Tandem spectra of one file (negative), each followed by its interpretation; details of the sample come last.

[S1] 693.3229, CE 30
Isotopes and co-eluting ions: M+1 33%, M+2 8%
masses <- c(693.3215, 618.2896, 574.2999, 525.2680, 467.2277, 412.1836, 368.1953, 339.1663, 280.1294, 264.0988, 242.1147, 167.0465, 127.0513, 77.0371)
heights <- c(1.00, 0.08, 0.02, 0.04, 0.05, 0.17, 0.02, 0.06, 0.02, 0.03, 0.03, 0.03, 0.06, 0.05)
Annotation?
Mass differences fit C2H5NO2 to 618.2896. Main product ions: 618.2896 C28H40N7O9-, 339.1663 C14H27O9-, 127.0513 C5H7N2O2-. Ion formula probably C30H45N8O11-. Confidence 0.61. It comes off at 201 s.

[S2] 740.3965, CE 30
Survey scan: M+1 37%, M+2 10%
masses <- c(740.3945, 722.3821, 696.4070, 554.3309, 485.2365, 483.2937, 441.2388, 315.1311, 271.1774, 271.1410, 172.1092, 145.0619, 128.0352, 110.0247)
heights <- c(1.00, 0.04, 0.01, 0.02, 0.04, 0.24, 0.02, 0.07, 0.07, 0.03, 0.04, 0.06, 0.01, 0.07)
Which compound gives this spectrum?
Tentative formulas, best first: C41H51FN7O5- (score 0.81, explains 97%). If right, neutral C41H52FN7O5, [M-H]-. Under C41H51FN7O5-: fragments: 483.2937 C31H36FN4-, 315.1311 C21H16FN2-, 271.1774 C12H23N4O3-, 110.0247 C5H4NO2-. It comes off at 202 s.

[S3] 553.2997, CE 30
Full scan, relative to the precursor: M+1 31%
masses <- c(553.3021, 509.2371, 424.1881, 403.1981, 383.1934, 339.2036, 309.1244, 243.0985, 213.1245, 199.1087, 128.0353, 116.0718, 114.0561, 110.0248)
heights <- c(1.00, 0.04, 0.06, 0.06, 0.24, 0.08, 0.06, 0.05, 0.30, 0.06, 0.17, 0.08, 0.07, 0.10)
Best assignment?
Fragment formulas: 383.1934 C17H27N4O6-, 213.1245 C10H17N2O3-. Ion formula probably C25H41N6O8-. Confidence 0.62. It comes off at 202 s.

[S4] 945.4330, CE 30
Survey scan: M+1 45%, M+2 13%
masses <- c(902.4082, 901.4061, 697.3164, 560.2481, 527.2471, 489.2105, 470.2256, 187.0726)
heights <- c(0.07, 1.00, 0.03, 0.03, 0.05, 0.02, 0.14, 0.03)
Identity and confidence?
[M-H]- of C42H62N10O15; a weak lead is CC(C)CC(NC(=O)CNC(=O)C1CC(O)CN1C(=O)C(NC(=O)CNC(=O)C1CC(O)CN1C(=O)C(Cc1ccccc1)NC(=O)CN)C(C)O)C(=O)N1CC(O)CC1C(=O)NCC(=O)O or something close to it. Confidence 0.52. It comes off at 202 s.
Candidates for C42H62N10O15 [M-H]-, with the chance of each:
- CC(C)CC(NC(=O)CNC(=O)C1CC(O)CN1C(=O)C(NC(=O)CNC(=O)C1CC(O)CN1C(=O)C(Cc1ccccc1)NC(=O)CN)C(C)O)C(=O)N1CC(O)CC1C(=O)NCC(=O)O: 0.52
- something else: 0.48

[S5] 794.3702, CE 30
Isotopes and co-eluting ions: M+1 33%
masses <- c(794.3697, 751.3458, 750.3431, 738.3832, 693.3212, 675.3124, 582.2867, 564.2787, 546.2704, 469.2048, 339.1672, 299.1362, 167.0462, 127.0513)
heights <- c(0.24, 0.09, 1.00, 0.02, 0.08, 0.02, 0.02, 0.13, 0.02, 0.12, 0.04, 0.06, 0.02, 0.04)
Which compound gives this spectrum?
Fragments: 750.3431 C32H48N9O12-, 693.3212 C30H45N8O11-. Likely formula C34H53N9O13 ([M-H]-, ion C34H52N9O13-). Confidence 0.75. It comes off at 202 s.

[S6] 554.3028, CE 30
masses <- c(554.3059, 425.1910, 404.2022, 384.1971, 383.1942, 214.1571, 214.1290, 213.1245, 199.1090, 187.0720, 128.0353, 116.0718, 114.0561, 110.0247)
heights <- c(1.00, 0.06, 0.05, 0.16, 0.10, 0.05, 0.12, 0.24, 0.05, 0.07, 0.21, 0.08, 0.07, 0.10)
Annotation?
By mass alone: 128.0353 C5H6NO3-, 116.0718 C5H10NO2-, 110.0247 C5H4NO2-. It comes off at 202 s.

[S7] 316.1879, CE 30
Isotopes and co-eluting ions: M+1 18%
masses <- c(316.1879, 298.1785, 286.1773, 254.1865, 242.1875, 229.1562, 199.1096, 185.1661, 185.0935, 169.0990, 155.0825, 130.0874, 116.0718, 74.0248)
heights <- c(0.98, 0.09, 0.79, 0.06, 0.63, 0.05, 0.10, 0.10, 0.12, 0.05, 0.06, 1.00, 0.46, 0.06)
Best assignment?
Mass differences fit CH2O to 286.1773, C2H2O3 to 242.1875. Fragment formulas: 286.1773 C13H24N3O4-, 242.1875 C12H24N3O2-, 199.1096 C9H15N2O3-, 185.0935 C8H13N2O3-, 130.0874 C6H12NO2-, 116.0718 C5H10NO2-. [M-H]- of C14H27N3O5; a weak lead is Ser-Val-Leu, CC(C)CC(NC(=O)C(NC(=O)C(N)CO)C(C)C)C(=O)O or something close to it. Class: Carboxylic acids and derivatives. Confidence 0.51. It comes off at 203 s.

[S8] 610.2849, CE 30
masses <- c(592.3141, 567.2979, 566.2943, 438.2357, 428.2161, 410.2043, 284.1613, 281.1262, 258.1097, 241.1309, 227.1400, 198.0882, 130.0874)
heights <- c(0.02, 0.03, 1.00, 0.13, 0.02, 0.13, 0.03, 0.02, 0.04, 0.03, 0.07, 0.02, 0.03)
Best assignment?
Mass differences fit CO2 to 566.2943. Fragment formulas: 566.2943 C25H40N7O8-, 227.1400 C11H19N2O3-. Ion formula probably C26H40N7O10-. Confidence 0.53. The spectrum may be mixed. It comes off at 203 s.

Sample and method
Source: Lacticaseibacillus casei
Acquired on: Thermo Orbitrap Exploris 120
Sample: material: bacterial cells; treatment: hydrogen peroxide oxidative stress; medium: MRS; dose: 1.5 mM; genotype: wild type; method: negative ion mode, reversed phase; time: 2 hours
Project: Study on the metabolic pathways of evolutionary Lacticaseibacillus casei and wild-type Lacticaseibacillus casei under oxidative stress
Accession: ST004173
